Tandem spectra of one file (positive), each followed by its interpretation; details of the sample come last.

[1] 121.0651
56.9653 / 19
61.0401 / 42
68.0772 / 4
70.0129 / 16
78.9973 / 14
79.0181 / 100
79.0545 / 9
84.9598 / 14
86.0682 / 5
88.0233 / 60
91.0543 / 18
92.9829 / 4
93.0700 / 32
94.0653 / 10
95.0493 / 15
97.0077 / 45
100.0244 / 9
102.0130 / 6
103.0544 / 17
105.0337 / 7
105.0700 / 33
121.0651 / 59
The ion is C8H9O+. RT = 83 s

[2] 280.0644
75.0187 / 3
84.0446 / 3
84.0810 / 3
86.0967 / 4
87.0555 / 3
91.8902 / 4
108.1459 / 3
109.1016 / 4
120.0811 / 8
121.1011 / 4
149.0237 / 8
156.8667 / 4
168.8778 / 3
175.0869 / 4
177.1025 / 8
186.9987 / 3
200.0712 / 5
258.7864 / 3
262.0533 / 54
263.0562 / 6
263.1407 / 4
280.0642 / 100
Precursor loses H2O to 262.0533. Formula candidates: C13H14NO4S+, score 0.71. Top candidate: [M+H]+ of C13H13NO4S. Under C13H14NO4S+: assigned ions: 262.0533 C13H12NO3S+, 200.0712 C12H10NO2+, 149.0237 C8H5O3+, 120.0811 C8H10N+, 84.0810 C5H10N+, 84.0446 C4H6NO+. RT = 55 s

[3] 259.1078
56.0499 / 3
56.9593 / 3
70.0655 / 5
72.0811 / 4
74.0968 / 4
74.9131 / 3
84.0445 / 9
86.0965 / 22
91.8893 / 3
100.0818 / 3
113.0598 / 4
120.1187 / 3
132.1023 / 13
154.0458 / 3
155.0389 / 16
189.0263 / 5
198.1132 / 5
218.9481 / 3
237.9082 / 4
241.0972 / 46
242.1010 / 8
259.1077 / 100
Tentative composition C14H15N2O3+. A better scan would help confirm this. RT = 59 s

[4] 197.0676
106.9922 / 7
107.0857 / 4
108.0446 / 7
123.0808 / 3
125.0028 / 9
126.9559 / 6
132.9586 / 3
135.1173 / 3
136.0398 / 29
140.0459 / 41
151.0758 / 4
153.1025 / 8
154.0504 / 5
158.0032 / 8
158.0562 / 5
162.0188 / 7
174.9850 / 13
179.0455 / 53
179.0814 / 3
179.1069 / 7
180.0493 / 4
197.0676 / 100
The ion is C7H9N4O3+. RT = 54 s

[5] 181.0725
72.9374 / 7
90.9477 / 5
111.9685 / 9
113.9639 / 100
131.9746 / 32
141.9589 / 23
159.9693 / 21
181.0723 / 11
The ion is C7H9N4O2+. Much of the strong signal is not assigned to this ion. RT = 63 s

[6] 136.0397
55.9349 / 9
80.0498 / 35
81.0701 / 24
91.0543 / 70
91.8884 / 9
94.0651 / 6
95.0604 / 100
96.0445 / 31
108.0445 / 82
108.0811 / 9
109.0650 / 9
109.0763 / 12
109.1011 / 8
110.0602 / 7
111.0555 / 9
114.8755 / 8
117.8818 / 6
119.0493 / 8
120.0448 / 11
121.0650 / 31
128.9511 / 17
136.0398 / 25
Tentative composition C7H6NO2+. May be an in-source fragment. RT = 58 s

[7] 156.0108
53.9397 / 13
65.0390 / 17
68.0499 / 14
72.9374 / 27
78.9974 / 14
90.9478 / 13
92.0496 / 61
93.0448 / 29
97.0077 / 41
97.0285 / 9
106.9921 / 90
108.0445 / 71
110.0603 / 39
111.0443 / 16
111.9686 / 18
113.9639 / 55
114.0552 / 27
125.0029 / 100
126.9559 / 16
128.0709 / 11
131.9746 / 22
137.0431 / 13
Tentative composition C6H6NO2S+. Much of the strong signal is not assigned to this ion. RT = 101 s

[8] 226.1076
55.0548 / 9 = C4H7+
70.0655 / 8 = C4H8N+
73.0651 / 16 = C4H9O+
83.0857 / 5 = C6H11+
90.9767 / 14
93.0702 / 5 = C7H9+
100.1122 / 100
105.0701 / 5 = C8H9+
135.1285 / 5
136.0398 / 14 = C7H6NO2+ loss of C4H10O2
153.0423 / 15 = C7H7NO3+•
154.0501 / 30 = C7H8NO3+ loss of C4H8O
163.9403 / 8
167.0706 / 5 = C9H11O3+ loss of C2H5NO
180.0661 / 18 = C9H10NO3+ loss of C2H6O
181.0975 / 5
184.9699 / 7
186.9571 / 6
190.0867 / 34 = C11H12NO2+ loss of 2 H2O
208.0972 / 81 = C11H14NO3+ loss of H2O
209.1654 / 31
226.1075 / 58 = precursor
Ion C11H16NO4+, likely [M+H]+ of C11H15NO4; structure open. Class: Benzene and substituted derivatives. Confidence 0.95. RT = 53 s.
Chance of each structure for C11H15NO4 [M+H]+: 0.13 CC(O)C(C)Nc1cc(C(=O)O)ccc1O (in silico) | 0.87 other

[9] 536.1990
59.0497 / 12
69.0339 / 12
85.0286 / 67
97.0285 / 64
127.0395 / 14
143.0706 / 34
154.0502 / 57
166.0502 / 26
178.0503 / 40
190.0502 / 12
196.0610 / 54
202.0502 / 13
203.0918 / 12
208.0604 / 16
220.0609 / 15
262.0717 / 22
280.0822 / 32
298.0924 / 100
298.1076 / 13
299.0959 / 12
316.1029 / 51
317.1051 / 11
By mass alone: 154.0502 C7H8NO3+, 143.0706 C7H11O3+, 127.0395 C6H7O3+, 97.0285 C5H5O2+, 85.0286 C4H5O2+, 69.0339 C4H5O+, 59.0497 C3H7O+. Formula candidates: C22H34NO14+, score 0.33. RT = 50 s

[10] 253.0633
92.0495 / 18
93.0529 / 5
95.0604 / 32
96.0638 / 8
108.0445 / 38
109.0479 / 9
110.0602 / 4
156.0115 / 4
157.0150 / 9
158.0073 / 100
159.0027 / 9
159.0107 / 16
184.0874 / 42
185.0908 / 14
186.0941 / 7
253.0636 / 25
By mass alone: 108.0445 C6H6NO+, 95.0604 C5H7N2+, 92.0495 C6H6N+. RT = 96 s

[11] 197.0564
70.0655 / 9
73.0287 / 7 = C3H5O2+
84.0809 / 7
106.9921 / 8
108.0445 / 14 = C6H6NO+ loss of C2H3NO3
110.0604 / 6 = C6H8NO+ loss of C2HNO3
125.0029 / 9
136.0398 / 42 = C7H6NO2+ loss of CH3NO2
137.0602 / 7
140.0459 / 71
144.9667 / 6
153.1025 / 16
153.1387 / 6
154.0505 / 7 = C7H8NO3+ loss of HNCO
158.0030 / 13
158.0563 / 15
162.0189 / 17
174.9855 / 17
179.0455 / 100 = C8H7N2O3+ loss of H2O
179.0711 / 7
179.1071 / 18
197.0564 / 82 = precursor
Ion C8H9N2O4+, likely [M+H]+ of C8H8N2O4; structure open. Confidence 0.85. RT = 55 s.
Chance of each structure for C8H8N2O4 [M+H]+: 0.53 5-(carbamoylamino)-2-hydroxybenzoic acid, NC(=O)Nc1ccc(O)c(C(=O)O)c1 | 0.05 3-(6-methyl-2,4-dioxo-1H-pyrimidin-5-yl)prop-2-enoic acid, Cc1[nH]c(=O)[nH]c(=O)c1C=CC(=O)O | 0.42 other

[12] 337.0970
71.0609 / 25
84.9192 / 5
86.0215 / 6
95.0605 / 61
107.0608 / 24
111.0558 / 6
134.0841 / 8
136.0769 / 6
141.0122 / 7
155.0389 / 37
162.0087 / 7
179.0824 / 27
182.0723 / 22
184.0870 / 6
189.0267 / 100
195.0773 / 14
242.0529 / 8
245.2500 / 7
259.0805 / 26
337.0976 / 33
By mass alone: 111.0558 C5H7N2O+, 107.0608 C6H7N2+, 95.0605 C5H7N2+, 71.0609 C3H7N2+. RT = 75 s

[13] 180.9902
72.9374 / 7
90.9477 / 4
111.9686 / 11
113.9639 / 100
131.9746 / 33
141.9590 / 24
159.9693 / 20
Likely inorganic or metal-containing ion. Confidence 0.80. RT = 79 s

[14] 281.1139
70.0292 / 26 = C3H4NO+
97.0844 / 8
99.0443 / 13 = C5H7O2+
120.0811 / 100 = C8H10N+
121.0847 / 11
133.0861 / 9 = C6H13O3+
140.8564 / 9
142.8439 / 7
146.9119 / 8
166.0865 / 42 = C9H12NO2+
222.9863 / 8
235.1080 / 43 = C12H15N2O3+ loss of CH2O2
281.1139 / 23 = precursor
[M+H]+ of C13H16N2O5; best candidate, uncertain: beta-aspartyl-phenylalanine, NC(CC(=O)NC(Cc1ccccc1)C(=O)O)C(=O)O. Confidence 0.59. RT = 70 s.
Chance of each structure for C13H16N2O5 [M+H]+: 0.59 beta-aspartyl-phenylalanine, NC(CC(=O)NC(Cc1ccccc1)C(=O)O)C(=O)O | 0.05 Asp-Phe, NC(CC(=O)O)C(=O)NC(Cc1ccccc1)C(=O)O | 0.36 other

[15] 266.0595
80.0497 / 6 = C5H6N+
95.0605 / 100 = C5H7N2+
108.0445 / 29 = C6H6NO+
109.0526 / 15 = C6H7NO+•
122.0716 / 48 = C6H8N3+
123.0748 / 5
124.0397 / 22 = C6H6NO2+
144.0482 / 13
157.0068 / 6 = C5H5N2O2S+
164.0344 / 9 = C8H6NO3+
172.0065 / 33 = C6H6NO3S+ loss of C5H6N2
200.0825 / 20 = C11H10N3O+ loss of H2O2S
207.0656 / 37
208.0687 / 5
210.0396 / 5
266.0596 / 95 = precursor
Tentatively 3-amino-4-hydroxy-N-pyridin-2-ylbenzenesulfonamide, Nc1cc(S(=O)(=O)Nc2ccccn2)ccc1O or a related isomer (C11H11N3O3S, [M+H]+). Confidence 0.50. RT = 70 s.
Chance of each structure for C11H11N3O3S [M+H]+: 0.30 4-amino-3-hydroxy-N-pyridin-2-ylbenzenesulfonamide, Nc1ccc(S(=O)(=O)Nc2ccccn2)cc1O | 0.29 3-amino-4-hydroxy-N-pyridin-2-ylbenzenesulfonamide, Nc1cc(S(=O)(=O)Nc2ccccn2)ccc1O | 0.41 other

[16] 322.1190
88.8924 / 4
276.1135 / 13 = C17H14N3O+ loss of CH2O2
304.1080 / 100 = C18H14N3O2+ loss of H2O
305.1121 / 28
322.1188 / 55 = precursor
Ion C18H16N3O3+, likely [M+H]+ of C18H15N3O3; structure open. A better scan would help confirm this. Confidence 0.81. RT = 65 s.
Chance of each structure for C18H15N3O3 [M+H]+: 0.45 Brevianamide M, O=C1NC(O)c2nc3ccccc3c(=O)n2C1Cc1ccccc1 | 0.04 O=C1C2=C(C3=NCCc4c[nH]c1c43)C1(C=CC(=O)C3OC31)CCN2 (in silico) | 0.51 other

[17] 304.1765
86.0966 / 4 = C5H12N+
90.9767 / 5
98.0602 / 7 = C5H8NO+
120.0810 / 5 = C8H10N+
150.0554 / 4 = C8H8NO2+
159.1130 / 15 = C7H15N2O2+
187.1082 / 4
217.1337 / 20 = C13H17N2O+ loss of C2H5N3O
218.1373 / 3
244.1449 / 6 = C14H18N3O+ loss of CH4N2O
245.1286 / 76 = C14H17N2O2+ loss of CH5N3
246.1326 / 14
287.1503 / 13 = C15H19N4O2+ loss of NH3
288.1535 / 4
304.1770 / 100 = precursor
[M+H]+ of C15H21N5O2; probably N=C(N)NCCCC1NC(=O)C(Cc2ccccc2)NC1=O or a near isomer. Class: Carboxylic acids and derivatives. Confidence 0.75. RT = 50 s.
Chance of each structure for C15H21N5O2 [M+H]+: 0.75 N=C(N)NCCCC1NC(=O)C(Cc2ccccc2)NC1=O | 0.25 other

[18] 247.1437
60.0813 / 57 = C3H10N+ protonated trimethylamine
86.0966 / 7 = C5H12N+
141.0122 / 5
144.0812 / 7 = C10H10N+
146.0604 / 39 = C9H8NO+
156.0811 / 6 = C11H10N+ loss of C3H9NO2
184.0875 / 46
185.0952 / 16
188.0711 / 100 = C11H10NO2+ (piece *C(Cc1c[nH]c2ccccc12)C(=O)O)
189.0744 / 15
224.9276 / 16
247.1447 / 4 = precursor
[M]+ of C14H19N2O2, probably Hypaphorine, C[N+](C)(C)C(Cc1c[nH]c2ccccc12)C(=O)O. Class: Carboxylic acids and derivatives. Confidence 0.87. RT = 100 s.
Chance of each structure for C14H19N2O2 [M]+: 0.87 Hypaphorine, C[N+](C)(C)C(Cc1c[nH]c2ccccc12)C(=O)O | 0.13 other

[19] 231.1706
72.0811 / 73 = C4H10N+
86.0965 / 100 = C5H12N+
87.0999 / 6
132.1023 / 8 = C6H14NO2+ loss of C5H9NO
185.1653 / 5 = C10H21N2O+ loss of CH2O2
214.0502 / 8
231.1704 / 10 = precursor
Tentatively ValylIsoleucine, CCC(C)C(NC(=O)C(N)C(C)C)C(=O)O or a related isomer (C11H22N2O3, [M+H]+). Class: Carboxylic acids and derivatives. Confidence 0.54. RT = 52 s

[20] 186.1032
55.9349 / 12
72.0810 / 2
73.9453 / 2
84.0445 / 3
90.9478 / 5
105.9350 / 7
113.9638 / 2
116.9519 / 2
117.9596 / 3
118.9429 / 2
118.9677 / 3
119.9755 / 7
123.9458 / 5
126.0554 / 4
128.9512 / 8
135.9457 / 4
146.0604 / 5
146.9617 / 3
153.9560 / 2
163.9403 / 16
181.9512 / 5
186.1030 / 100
By mass alone: 72.0810 C4H10N+. RT = 94 s

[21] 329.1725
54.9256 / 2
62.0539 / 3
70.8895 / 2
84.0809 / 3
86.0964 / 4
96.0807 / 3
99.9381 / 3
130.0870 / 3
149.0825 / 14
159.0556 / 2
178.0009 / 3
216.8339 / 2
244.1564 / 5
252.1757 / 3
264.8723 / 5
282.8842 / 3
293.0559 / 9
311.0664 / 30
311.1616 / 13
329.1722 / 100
Tentative composition C16H21N6O2+. A better scan would help confirm this. RT = 86 s

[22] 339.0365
71.0607 / 6 = C3H7N2+
138.0125 / 5 = C5H4N3S+
155.0388 / 100 = C5H7N4S+
156.0424 / 6
189.0268 / 22 = C5H9N4S2+
242.0531 / 15 = C8H12N5S2+ loss of H3NO3S
260.0637 / 20 = C8H14N5OS2+ loss of HNO2S
[M+H]+ of C8H14N6O3S3; best candidate, uncertain: NC(N)=Nc1nc(CSCCC(=O)NS(N)(=O)=O)cs1. Class: Azoles. Confidence 0.68. RT = 58 s.
Chance of each structure for C8H14N6O3S3 [M+H]+: 0.68 NC(N)=Nc1nc(CSCCC(=O)NS(N)(=O)=O)cs1 | 0.14 NC(N)=Nc1nc(CSCCC(N)=NS(=O)(=O)O)cs1 | 0.18 other

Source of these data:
Species: Homo sapiens
MS platform: Q Exactive
Study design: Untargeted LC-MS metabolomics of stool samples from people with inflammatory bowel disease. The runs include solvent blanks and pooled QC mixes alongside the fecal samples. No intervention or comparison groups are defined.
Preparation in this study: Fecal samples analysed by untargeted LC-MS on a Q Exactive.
Material: feces
Clinical group: inflammatory bowel disease
Study: IBD Stool Samples Metabolomics
